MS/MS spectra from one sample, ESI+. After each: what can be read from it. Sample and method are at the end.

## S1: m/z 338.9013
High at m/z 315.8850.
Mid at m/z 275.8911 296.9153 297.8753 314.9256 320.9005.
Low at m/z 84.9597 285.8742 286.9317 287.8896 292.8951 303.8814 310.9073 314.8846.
Reads as inorganic or metal-containing ion. Confidence 0.80. tR 0.9 min.

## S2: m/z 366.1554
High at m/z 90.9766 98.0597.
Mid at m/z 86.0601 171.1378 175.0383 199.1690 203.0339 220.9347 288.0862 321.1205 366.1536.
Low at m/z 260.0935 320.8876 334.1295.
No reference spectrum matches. Formula: undetermined. Mass differences fit CH4O to 334.1295. Low-mass fragments fit 86.0601 C4H8NO+. tR 5.2 min.

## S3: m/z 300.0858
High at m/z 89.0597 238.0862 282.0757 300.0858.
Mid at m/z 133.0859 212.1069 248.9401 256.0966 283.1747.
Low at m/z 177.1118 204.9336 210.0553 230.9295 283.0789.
Likely formula C16H13NO5 ([M+H]+, ion C16H14NO5+). Confidence 0.85. tR 0.8 min.
Peak formulas, by exact mass: 210.0553 C13H8NO2+ (loss of C3H6O3); 212.1069 C14H14NO+ (loss of C2O4); 238.0862 C15H12NO2+ (loss of CH2O3); 256.0966 C15H14NO3+ (loss of CO2); 282.0757 C16H12NO4+ (loss of H2O); 300.0858 precursor

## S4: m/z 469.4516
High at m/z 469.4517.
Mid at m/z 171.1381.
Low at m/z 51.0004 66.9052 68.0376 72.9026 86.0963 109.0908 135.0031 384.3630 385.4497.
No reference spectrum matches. Formula: undetermined. Low-mass fragments fit 171.1381 C10H19O2+, 86.0963 C5H12N+. Commonly read as 86.0963 (leucine or isoleucine immonium), though other structures fit. tR 6.0 min.

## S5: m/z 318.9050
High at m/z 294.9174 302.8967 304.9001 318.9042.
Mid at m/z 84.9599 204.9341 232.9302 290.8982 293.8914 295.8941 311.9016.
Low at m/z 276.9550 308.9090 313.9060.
Reads as inorganic or metal-containing ion. Confidence 0.80. tR 2.5 min.

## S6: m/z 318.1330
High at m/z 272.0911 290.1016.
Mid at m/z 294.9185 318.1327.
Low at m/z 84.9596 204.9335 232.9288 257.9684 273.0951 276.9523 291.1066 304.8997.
Best ion formula, uncertain: C17H20NO5+. Confidence 0.51. tR 3.9 min.
Peak formulas, by exact mass: 272.0911 C15H14NO4+ (loss of C2H6O); 290.1016 C15H16NO5+ (loss of C2H4); 318.1327 precursor

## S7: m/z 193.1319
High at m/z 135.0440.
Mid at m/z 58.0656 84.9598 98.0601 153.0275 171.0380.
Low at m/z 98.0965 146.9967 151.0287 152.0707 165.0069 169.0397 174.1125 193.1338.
Best ion formula, uncertain: C9H18N2NaO+. Another ion of the same compound would help confirm this. Much of the strong signal is not assigned to this ion. tR 0.9 min.

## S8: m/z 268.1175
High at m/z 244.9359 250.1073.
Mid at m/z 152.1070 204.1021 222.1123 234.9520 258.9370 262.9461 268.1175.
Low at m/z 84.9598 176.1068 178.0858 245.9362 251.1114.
Likely formula C13H17NO5 ([M+H]+, ion C13H18NO5+). Confidence 0.75. tR 0.7 min.
Peak formulas, by exact mass: 152.1070 C9H14NO+ (loss of C4H4O4); 176.1068 C11H14NO+ (loss of C2H4O4); 178.0858 C10H12NO2+ (loss of C3H6O3); 204.1021 C12H14NO2+ (loss of CH2O2 + H2O); 222.1123 C12H16NO3+ (loss of CH2O2); 250.1073 C13H16NO4+ (loss of H2O); 268.1175 precursor

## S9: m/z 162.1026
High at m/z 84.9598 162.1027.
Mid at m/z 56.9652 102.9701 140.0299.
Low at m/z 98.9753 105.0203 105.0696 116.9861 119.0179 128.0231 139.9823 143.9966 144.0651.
Best ion formula, uncertain: C9H12N3+. This spectrum alone may not be enough to confirm it. tR 6.6 min.

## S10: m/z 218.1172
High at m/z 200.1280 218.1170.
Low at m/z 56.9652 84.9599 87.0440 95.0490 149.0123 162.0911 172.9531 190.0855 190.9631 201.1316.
Best ion formula, uncertain: C13H16NO2+. This spectrum alone may not be enough to confirm it. tR 5.2 min.

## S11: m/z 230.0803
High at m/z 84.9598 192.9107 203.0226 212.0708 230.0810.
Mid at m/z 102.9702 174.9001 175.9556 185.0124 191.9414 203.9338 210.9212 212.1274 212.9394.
Best ion formula, uncertain: C13H12NO3+. This spectrum alone may not be enough to confirm it. Much of the strong signal is not assigned to this ion. tR 1.2 min.

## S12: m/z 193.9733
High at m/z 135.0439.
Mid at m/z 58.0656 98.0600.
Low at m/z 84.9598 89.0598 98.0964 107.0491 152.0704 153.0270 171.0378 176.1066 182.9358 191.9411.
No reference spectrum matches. Formula: undetermined. tR 2.1 min.

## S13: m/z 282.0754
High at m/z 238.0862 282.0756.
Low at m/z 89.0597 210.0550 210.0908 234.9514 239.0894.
Likely formula C16H11NO4 ([M+H]+, ion C16H12NO4+). Confidence 0.81. tR 0.5 min.
Peak formulas, by exact mass: 210.0550 C13H8NO2+ (loss of C3H4O2); 210.0908 C14H12NO+ (loss of C2O3); 238.0862 C15H12NO2+ (loss of CO2); 282.0756 precursor

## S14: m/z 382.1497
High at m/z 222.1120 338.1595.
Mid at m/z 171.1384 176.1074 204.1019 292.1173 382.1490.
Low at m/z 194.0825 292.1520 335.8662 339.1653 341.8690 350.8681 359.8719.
Likely formula C18H23NO8 ([M+H]+, ion C18H24NO8+). Confidence 0.83. tR 2.9 min.
Peak formulas, by exact mass: 171.1384 C10H19O2+; 176.1074 C11H14NO+; 204.1019 C12H14NO2+ (loss of C6H10O6); 222.1120 C12H16NO3+ (loss of C6H8O5); 292.1173 C15H18NO5+ (loss of C3H6O3); 338.1595 C17H24NO6+ (loss of CO2); 382.1490 precursor

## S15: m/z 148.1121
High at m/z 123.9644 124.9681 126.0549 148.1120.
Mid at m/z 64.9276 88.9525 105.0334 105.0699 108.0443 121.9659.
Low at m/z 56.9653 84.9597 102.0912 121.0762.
Best ion formula, uncertain: C10H14N+. This spectrum alone may not be enough to confirm it. Much of the strong signal is not assigned to this ion. tR 7.1 min.

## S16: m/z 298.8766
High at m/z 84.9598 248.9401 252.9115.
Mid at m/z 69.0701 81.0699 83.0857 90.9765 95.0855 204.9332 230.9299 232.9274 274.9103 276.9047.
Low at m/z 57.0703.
Reads as inorganic or metal-containing ion. Confidence 0.80. tR 0.3 min.

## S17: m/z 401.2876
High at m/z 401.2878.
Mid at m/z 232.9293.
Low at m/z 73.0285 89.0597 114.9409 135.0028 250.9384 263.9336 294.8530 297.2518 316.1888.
Best ion formula, uncertain: C20H42NaO6+. Another ion of the same compound would help confirm this. tR 6.0 min.

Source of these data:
Acquired on: Q Exactive
Study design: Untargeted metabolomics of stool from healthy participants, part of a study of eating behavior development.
Method: C18 RP-UHPLC, Q Exactive, positive mode
Run type: standard
Study: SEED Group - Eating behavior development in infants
